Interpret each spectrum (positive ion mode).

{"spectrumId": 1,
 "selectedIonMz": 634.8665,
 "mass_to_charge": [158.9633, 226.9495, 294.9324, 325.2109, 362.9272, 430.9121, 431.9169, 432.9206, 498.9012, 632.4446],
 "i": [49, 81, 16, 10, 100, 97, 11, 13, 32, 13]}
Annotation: Reads as inorganic or metal-containing ion. It comes off at 11.3 min.

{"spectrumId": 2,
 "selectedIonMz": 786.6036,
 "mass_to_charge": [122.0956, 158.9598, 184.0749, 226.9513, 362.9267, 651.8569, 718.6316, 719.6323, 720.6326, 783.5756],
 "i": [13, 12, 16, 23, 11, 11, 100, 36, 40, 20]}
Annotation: Best ion formula, uncertain: C44H85NO8P+. Some main peaks are unassigned, so the spectrum may be mixed. It comes off at 10.5 min.

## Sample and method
Organism or sample type: Cyanobacteria
MS platform: maXis
Preparation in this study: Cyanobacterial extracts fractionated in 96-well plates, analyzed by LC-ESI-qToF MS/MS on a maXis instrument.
Run details: method: LC-ESI-qToF MS/MS, maXis
Title: Cyanobacteria
